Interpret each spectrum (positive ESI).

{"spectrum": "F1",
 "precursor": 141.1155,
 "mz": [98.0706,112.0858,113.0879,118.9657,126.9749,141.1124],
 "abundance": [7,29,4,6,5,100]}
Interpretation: C6H13N4+; most likely C6H12N4 as [M+H]+. No structure assigned. Confidence 0.88. Retention 9.6 min.
Peaks:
  98.0706 = C4H8N3+ loss of C2H5N
  112.0858 = C5H10N3+ loss of CH3N
  141.1124 = C6H13N4+ precursor
Structure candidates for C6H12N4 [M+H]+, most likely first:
  31% Methenamine, C1N2CN3CN1CN(C2)C3
  18% 1,3,5,7-tetrazatricyclo[5.1.1.13,5]decane, C1N2CN1CN1CN(C1)C2
  5% 1,3,5-triazatricyclo[3.3.1.03,7]nonan-7-amine, NC12CN3CN(CN1C3)C2
  46% none of these

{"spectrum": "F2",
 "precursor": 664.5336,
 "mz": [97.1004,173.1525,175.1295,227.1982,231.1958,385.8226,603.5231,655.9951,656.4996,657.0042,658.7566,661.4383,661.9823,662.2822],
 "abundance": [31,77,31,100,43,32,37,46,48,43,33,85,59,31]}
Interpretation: Tentative composition C36H74NO9+. A better scan would help confirm this. Retention 9.3 min.

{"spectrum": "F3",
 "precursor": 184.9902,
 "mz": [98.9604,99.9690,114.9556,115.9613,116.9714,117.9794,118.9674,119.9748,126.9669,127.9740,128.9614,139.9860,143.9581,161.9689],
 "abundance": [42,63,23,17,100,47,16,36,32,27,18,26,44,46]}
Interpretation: Reads as inorganic or metal-containing ion. A better scan would help confirm this. Confidence 0.78. Retention 9.9 min.

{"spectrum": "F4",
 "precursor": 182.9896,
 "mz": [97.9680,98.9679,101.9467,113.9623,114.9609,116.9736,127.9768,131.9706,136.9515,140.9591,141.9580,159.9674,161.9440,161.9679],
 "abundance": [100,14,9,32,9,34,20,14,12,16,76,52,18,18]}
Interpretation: Reads as inorganic or metal-containing ion. Confidence 0.80. Retention 9.9 min.

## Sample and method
Sample origin: Homo sapiens
Mass spectrometer: maXis
Material: skin swab
Dataset: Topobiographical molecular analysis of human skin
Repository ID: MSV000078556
